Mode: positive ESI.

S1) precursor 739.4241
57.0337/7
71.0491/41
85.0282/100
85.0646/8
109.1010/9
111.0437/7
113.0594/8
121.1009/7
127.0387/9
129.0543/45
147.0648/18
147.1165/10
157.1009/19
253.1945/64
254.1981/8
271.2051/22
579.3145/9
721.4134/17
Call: [M+H]+ of C39H62O13; a weak lead is CC1OC(OC2C(OC3CCC4(C)C(=CCC5C4CCC4(C)C5CC5OC6(CCC(CO)CO6)C(C)C54)C3)OC(CO)C(O)C2O)C(O)C(O)C1O or something close to it. Class: Steroids and steroid derivatives. Observed at 273 s.
Assigned peaks: 721.4134 = C39H61O12+ (loss of H2O); 579.3145 = C31H47O10+; 271.2051 = C19H27O+; 253.1945 = C19H25+; 157.1009 = C12H13+; 147.1165 = C11H15+; 147.0648 = C6H11O4+; 129.0543 = C6H9O3+; 127.0387 = C6H7O3+; 113.0594 = C6H9O2+; 111.0437 = C6H7O2+; 109.1010 = C8H13+; 85.0646 = C5H9O+; 85.0282 = C4H5O2+; 71.0491 = C4H7O+; 57.0337 = C3H5O+

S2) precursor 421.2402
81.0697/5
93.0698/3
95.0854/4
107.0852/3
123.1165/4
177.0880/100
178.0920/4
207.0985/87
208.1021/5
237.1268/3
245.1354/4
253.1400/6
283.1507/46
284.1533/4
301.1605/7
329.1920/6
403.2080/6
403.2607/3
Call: [M+H]+ of C16H32N6O7, probably COCOCN(COC)c1nc(N(COC)COC)nc(N(COC)COC)n1. Class: Organonitrogen compounds. Observed at 272 s.
Ranked candidates for C16H32N6O7 [M+H]+: COCOCN(COC)c1nc(N(COC)COC)nc(N(COC)COC)n1: 0.74; something else: 0.26
Assigned peaks: 329.1920 = C13H25N6O4+ (loss of C3H8O3); 301.1605 = C11H21N6O4+; 207.0985 = C8H11N6O+; 177.0880 = C7H9N6+; 95.0854 = C7H11+; 81.0697 = C6H9+

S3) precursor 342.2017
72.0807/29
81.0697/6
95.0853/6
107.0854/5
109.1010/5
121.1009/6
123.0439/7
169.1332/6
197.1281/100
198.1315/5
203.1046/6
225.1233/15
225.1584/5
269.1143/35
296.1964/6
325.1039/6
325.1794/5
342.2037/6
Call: Ion C16H28N3O5+, likely [M+H]+ of C16H27N3O5; structure open. Observed at 264 s.
Assigned peaks: 342.2037 = C16H28N3O5+ precursor; 296.1964 = C15H26N3O3+ (loss of CH2O2); 225.1584 = C12H21N2O2+; 225.1233 = C11H17N2O3+; 197.1281 = C10H17N2O2+; 169.1332 = C9H17N2O+; 123.0439 = C7H7O2+; 109.1010 = C8H13+; 107.0854 = C8H11+; 95.0853 = C7H11+; 81.0697 = C6H9+; 72.0807 = C4H10N+

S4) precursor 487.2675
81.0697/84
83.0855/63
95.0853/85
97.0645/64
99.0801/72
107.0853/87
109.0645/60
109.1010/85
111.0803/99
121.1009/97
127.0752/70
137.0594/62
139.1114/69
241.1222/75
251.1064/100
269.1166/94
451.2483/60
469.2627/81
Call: Tentative composition C28H39O7+. Observed at 262 s.
Assigned peaks: 451.2483 = C28H35O5+ (loss of 2 H2O); 269.1166 = C17H17O3+; 251.1064 = C17H15O2+; 241.1222 = C16H17O2+; 139.1114 = C9H15O+; 137.0594 = C8H9O2+; 127.0752 = C7H11O2+; 111.0803 = C7H11O+; 109.1010 = C8H13+; 109.0645 = C7H9O+; 107.0853 = C8H11+; 99.0801 = C6H11O+; 97.0645 = C6H9O+; 95.0853 = C7H11+; 83.0855 = C6H11+; 81.0697 = C6H9+

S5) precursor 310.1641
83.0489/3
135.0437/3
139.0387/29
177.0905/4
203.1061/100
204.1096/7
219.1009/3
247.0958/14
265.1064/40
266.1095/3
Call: Ion C16H24NO5+, likely [M+NH4]+ of C16H20O5; structure open. Observed at 256 s.
Assigned peaks: 265.1064 = C14H17O5+ (loss of C2H7N); 247.0958 = C14H15O4+ (loss of C2H9NO); 203.1061 = C13H15O2+; 177.0905 = C11H13O2+; 139.0387 = C7H7O3+

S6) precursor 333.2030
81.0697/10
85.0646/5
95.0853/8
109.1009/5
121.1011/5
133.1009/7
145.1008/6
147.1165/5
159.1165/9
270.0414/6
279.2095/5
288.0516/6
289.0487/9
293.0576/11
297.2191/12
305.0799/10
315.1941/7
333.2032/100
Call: The ion is C18H30NaO4+. Another ion of the same compound would help confirm this. Observed at 266 s.
Assigned peaks: 333.2032 = C18H30NaO4+ precursor; 159.1165 = C12H15+; 147.1165 = C11H15+; 145.1008 = C11H13+; 109.1009 = C8H13+; 95.0853 = C7H11+; 85.0646 = C5H9O+; 81.0697 = C6H9+

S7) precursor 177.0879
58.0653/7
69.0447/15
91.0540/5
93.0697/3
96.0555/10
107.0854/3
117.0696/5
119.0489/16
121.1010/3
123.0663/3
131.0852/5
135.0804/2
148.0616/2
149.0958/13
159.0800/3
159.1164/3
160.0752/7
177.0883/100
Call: Tentative composition C7H9N6+. This scan alone may not settle the call. Observed at 262 s.

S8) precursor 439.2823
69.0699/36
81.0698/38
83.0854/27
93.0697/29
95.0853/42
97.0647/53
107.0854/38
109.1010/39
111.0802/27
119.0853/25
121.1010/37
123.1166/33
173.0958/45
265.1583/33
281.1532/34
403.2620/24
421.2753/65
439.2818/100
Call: The ion is C28H39O4+. Observed at 266 s.
Assigned peaks: 439.2818 = C28H39O4+ precursor; 403.2620 = C28H35O2+ (loss of 2 H2O); 281.1532 = C19H21O2+; 265.1583 = C19H21O+; 173.0958 = C12H13O+; 123.1166 = C9H15+; 119.0853 = C9H11+; 111.0802 = C7H11O+; 109.1010 = C8H13+; 107.0854 = C8H11+; 97.0647 = C6H9O+; 95.0853 = C7H11+; 93.0697 = C7H9+; 83.0854 = C6H11+; 81.0698 = C6H9+; 69.0699 = C5H9+

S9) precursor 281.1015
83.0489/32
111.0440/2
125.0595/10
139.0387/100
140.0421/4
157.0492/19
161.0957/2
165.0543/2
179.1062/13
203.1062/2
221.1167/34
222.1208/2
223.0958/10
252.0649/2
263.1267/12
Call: Ion C14H17O6+, likely [M+H]+ of C14H16O6; structure open. Observed at 266 s.
Assigned peaks: 223.0958 = C12H15O4+ (loss of C2H2O2); 179.1062 = C11H15O2+; 157.0492 = C7H9O4+; 139.0387 = C7H7O3+; 125.0595 = C7H9O2+; 83.0489 = C5H7O+

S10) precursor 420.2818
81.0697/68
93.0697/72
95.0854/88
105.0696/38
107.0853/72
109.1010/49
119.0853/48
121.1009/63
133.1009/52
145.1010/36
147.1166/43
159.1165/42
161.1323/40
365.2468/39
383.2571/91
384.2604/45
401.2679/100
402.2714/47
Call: Tentative composition C25H39O5+. What was isolated is the M+1 isotope of that ion. Observed at 265 s.

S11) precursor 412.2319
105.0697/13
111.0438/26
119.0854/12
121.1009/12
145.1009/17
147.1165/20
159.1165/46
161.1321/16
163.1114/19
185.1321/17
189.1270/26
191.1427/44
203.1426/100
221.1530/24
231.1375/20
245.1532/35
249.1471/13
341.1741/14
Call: Ion C21H34NO7+, likely [M+NH4]+ of C21H30O7; structure open. Observed at 267 s.
Assigned peaks: 341.1741 = C21H25O4+ (loss of H9NO3); 249.1471 = C15H21O3+; 245.1532 = C16H21O2+; 231.1375 = C15H19O2+; 221.1530 = C14H21O2+; 203.1426 = C14H19O+; 191.1427 = C13H19O+; 189.1270 = C13H17O+; 185.1321 = C14H17+; 163.1114 = C11H15O+; 161.1321 = C12H17+; 159.1165 = C12H15+; 147.1165 = C11H15+; 145.1009 = C11H13+; 119.0854 = C9H11+; 111.0438 = C6H7O2+; 105.0697 = C8H9+

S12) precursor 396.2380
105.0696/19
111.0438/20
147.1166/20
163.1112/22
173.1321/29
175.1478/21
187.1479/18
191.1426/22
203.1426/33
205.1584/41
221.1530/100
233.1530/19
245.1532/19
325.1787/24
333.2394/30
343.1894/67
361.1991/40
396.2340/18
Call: Tentative formulas, best first: C21H34NO6+, score 0.37. Low-mass fragments fit 173.1321 C13H17+, 163.1112 C11H15O+, 147.1166 C11H15+, 111.0438 C6H7O2+, 105.0696 C8H9+. Observed at 260 s.

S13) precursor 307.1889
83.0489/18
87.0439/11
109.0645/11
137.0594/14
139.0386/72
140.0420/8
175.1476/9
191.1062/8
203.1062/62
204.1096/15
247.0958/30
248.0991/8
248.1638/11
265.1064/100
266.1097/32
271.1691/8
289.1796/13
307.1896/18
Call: The ion is C18H27O4+. Observed at 260 s.
Assigned peaks: 307.1896 = C18H27O4+ precursor; 289.1796 = C18H25O3+ (loss of H2O); 271.1691 = C18H23O2+ (loss of 2 H2O); 203.1062 = C13H15O2+; 191.1062 = C12H15O2+; 175.1476 = C13H19+; 139.0386 = C7H7O3+; 137.0594 = C8H9O2+; 109.0645 = C7H9O+; 87.0439 = C4H7O2+; 83.0489 = C5H7O+

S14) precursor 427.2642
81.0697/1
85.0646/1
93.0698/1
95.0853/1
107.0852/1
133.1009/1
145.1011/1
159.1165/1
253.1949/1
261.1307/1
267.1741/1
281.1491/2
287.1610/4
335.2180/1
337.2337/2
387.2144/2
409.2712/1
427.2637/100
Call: Tentative composition C21H40NaO7+. Another ion of the same compound would help confirm this. Observed at 270 s.
Assigned peaks: 427.2637 = C21H40NaO7+ precursor; 337.2337 = C18H34NaO4+ (loss of C3H6O3); 335.2180 = C18H32NaO4+ (loss of C3H8O3); 261.1307 = C10H22NaO6+; 253.1949 = C19H25+; 159.1165 = C12H15+; 145.1011 = C11H13+; 107.0852 = C8H11+; 95.0853 = C7H11+; 93.0698 = C7H9+; 85.0646 = C5H9O+; 81.0697 = C6H9+

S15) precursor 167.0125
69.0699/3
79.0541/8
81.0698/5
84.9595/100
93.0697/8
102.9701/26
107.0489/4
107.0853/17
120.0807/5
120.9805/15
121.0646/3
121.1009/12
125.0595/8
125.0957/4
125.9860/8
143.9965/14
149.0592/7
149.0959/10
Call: Probably not a sample metabolite as such: calcium adduct ion, CaC5H7N2O2+. Observed at 266 s.

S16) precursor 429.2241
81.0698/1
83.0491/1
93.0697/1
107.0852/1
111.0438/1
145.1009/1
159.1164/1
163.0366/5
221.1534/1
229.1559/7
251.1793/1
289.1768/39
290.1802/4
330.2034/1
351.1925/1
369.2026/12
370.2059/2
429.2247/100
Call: Ion C23H34NaO6+, likely [M+Na]+ of C23H34O6; structure open. Observed at 263 s.
Assigned peaks: 429.2247 = C23H34NaO6+ precursor; 369.2026 = C21H30NaO4+ (loss of C2H4O2); 289.1768 = C16H26NaO3+; 229.1559 = C14H22NaO+; 163.0366 = C7H8NaO3+

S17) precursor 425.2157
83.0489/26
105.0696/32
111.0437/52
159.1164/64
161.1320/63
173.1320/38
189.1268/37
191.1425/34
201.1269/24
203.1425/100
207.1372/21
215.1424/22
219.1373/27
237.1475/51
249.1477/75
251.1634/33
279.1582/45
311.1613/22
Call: Tentative composition C22H33O8+. Observed at 257 s.
Assigned peaks: 279.1582 = C16H23O4+; 251.1634 = C15H23O3+; 249.1477 = C15H21O3+; 237.1475 = C14H21O3+; 219.1373 = C14H19O2+; 215.1424 = C15H19O+; 207.1372 = C13H19O2+; 203.1425 = C14H19O+; 201.1269 = C14H17O+; 191.1425 = C13H19O+; 189.1268 = C13H17O+; 173.1320 = C13H17+; 161.1320 = C12H17+; 159.1164 = C12H15+; 111.0437 = C6H7O2+; 105.0696 = C8H9+; 83.0489 = C5H7O+

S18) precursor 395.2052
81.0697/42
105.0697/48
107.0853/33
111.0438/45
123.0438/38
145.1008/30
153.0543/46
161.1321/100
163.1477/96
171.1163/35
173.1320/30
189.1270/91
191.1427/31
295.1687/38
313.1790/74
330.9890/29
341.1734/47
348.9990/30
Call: Tentative composition C21H31O7+. Observed at 267 s.
Assigned peaks: 341.1734 = C21H25O4+ (loss of 3 H2O); 313.1790 = C20H25O3+ (loss of CH6O4); 295.1687 = C20H23O2+; 191.1427 = C13H19O+; 189.1270 = C13H17O+; 173.1320 = C13H17+; 171.1163 = C13H15+; 163.1477 = C12H19+; 161.1321 = C12H17+; 153.0543 = C8H9O3+; 145.1008 = C11H13+; 123.0438 = C7H7O2+; 111.0438 = C6H7O2+; 107.0853 = C8H11+; 105.0697 = C8H9+; 81.0697 = C6H9+

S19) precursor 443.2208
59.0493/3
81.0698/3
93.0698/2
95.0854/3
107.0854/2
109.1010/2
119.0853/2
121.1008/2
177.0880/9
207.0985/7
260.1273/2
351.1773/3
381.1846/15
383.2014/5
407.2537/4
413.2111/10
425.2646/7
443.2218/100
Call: [M+Na]+ of C16H32N6O7; a weak lead is COCOCN(COC)c1nc(N(COC)COC)nc(N(COC)COC)n1 or something close to it. Observed at 272 s.
Ranked candidates for C16H32N6O7 [M+Na]+: COCOCN(COC)c1nc(N(COC)COC)nc(N(COC)COC)n1: 0.19; COCN(COC)c1nc(N(COC)COC)nc(N(COC)COCCO)n1 (in silico): 0.04; something else: 0.77
Assigned peaks: 443.2218 = C16H32N6NaO7+ precursor; 413.2111 = C15H30N6NaO6+ (loss of CH2O); 383.2014 = C14H28N6NaO5+ (loss of C2H4O2); 381.1846 = C14H26N6NaO5+ (loss of C2H6O2); 351.1773 = C15H23N6O4+ (loss of CH9NaO3); 119.0853 = C9H11+; 109.1010 = C8H13+; 107.0854 = C8H11+; 95.0854 = C7H11+; 93.0698 = C7H9+; 81.0698 = C6H9+; 59.0493 = C3H7O+

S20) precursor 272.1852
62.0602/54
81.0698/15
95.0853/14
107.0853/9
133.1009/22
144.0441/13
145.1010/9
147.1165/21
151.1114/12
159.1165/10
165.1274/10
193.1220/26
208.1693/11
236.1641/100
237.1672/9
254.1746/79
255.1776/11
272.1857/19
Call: Tentatively the lipid NAE 12:2;O2 (C14H25NO4, [M+H]+). Observed at 271 s.
Assigned peaks: 272.1857 = C14H26NO4+ precursor; 254.1746 = C14H24NO3+ (loss of H2O); 236.1641 = C14H22NO2+ (loss of 2 H2O); 208.1693 = C13H22NO+ (loss of CH2O2 + H2O); 193.1220 = C12H17O2+ (loss of C2H9NO2); 165.1274 = C11H17O+; 159.1165 = C12H15+; 151.1114 = C10H15O+; 147.1165 = C11H15+; 145.1010 = C11H13+; 107.0853 = C8H11+; 95.0853 = C7H11+; 81.0698 = C6H9+; 62.0602 = C2H8NO+

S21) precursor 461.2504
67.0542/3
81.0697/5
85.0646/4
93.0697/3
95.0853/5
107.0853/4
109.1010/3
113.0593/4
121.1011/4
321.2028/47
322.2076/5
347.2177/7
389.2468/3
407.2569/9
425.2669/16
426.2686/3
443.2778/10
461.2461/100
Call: Low-mass fragments fit 113.0593 C6H9O2+, 109.1010 C8H13+, 107.0853 C8H11+, 95.0853 C7H11+, 93.0697 C7H9+, 85.0646 C5H9O+, 81.0697 C6H9+, 67.0542 C5H7+. Observed at 272 s.

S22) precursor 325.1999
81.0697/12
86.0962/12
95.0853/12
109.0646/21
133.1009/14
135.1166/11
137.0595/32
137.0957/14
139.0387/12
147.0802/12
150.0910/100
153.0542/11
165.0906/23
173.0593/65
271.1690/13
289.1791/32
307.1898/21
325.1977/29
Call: Precursor loses H2O to 307.1898, 2 H2O to 289.1791, 3 H2O to 271.1690. Low-mass fragments fit 153.0542 C8H9O3+, 150.0910 C9H12NO+, 139.0387 C7H7O3+, 137.0957 C9H13O+, 135.1166 C10H15+, 109.0646 C7H9O+, 95.0853 C7H11+, 86.0962 C5H12N+, 81.0697 C6H9+. Observed at 261 s.

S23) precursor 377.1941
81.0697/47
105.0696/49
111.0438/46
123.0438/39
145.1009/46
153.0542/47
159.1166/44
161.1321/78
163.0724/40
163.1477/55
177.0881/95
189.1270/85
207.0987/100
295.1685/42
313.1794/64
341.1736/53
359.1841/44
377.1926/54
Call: Precursor loses H2O to 359.1841, 2 H2O to 341.1736, CH2O2 + H2O to 313.1794. Low-mass fragments fit 163.1477 C12H19+, 161.1321 C12H17+, 159.1166 C12H15+, 153.0542 C8H9O3+, 145.1009 C11H13+, 123.0438 C7H7O2+, 111.0438 C6H7O2+, 105.0696 C8H9+, 81.0697 C6H9+. Observed at 268 s.

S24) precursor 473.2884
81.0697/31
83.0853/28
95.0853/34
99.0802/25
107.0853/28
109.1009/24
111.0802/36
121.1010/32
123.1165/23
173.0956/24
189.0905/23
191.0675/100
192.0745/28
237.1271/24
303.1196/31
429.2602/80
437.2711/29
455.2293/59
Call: Tentative composition C28H41O6+. Observed at 267 s.
Assigned peaks: 237.1271 = C17H17O+; 189.0905 = C12H13O2+; 173.0956 = C12H13O+; 123.1165 = C9H15+; 111.0802 = C7H11O+; 109.1009 = C8H13+; 107.0853 = C8H11+; 99.0802 = C6H11O+; 95.0853 = C7H11+; 83.0853 = C6H11+; 81.0697 = C6H9+

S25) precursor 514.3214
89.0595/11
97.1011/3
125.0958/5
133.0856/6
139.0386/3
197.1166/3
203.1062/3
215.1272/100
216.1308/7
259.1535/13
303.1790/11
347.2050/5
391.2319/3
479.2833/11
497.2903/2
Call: Ion C23H48NO11+, likely [M+NH4]+ of C23H44O11; structure open. Observed at 254 s.
Ranked candidates for C23H44O11 [M+NH4]+: O=C(O)CCCCCCCC(=O)OCCOCCOCCOCCOCCOCCOCCO (in silico): 0.15; O=C(CCCCCCCC(=O)OCCOCCOCCOCCO)OCCOCCOCCO (in silico): 0.07; something else: 0.78
Assigned peaks: 479.2833 = C23H43O10+ (loss of H2O + NH3); 259.1535 = C13H23O5+; 215.1272 = C11H19O4+; 125.0958 = C8H13O+; 89.0595 = C4H9O2+

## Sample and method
Species: Alternaria
MS platform: Q Exactive
Study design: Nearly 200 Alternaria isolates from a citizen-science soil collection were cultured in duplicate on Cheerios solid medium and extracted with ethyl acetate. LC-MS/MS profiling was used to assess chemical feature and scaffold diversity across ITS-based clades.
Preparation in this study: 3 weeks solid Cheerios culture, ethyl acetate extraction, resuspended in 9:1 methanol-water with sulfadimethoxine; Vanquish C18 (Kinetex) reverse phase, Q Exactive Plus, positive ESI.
Time: 3 weeks
Material: fungal culture extract
Method: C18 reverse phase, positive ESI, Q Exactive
Extract: ethyl acetate
Data set: Chemical and Genetic Fungal Diversity
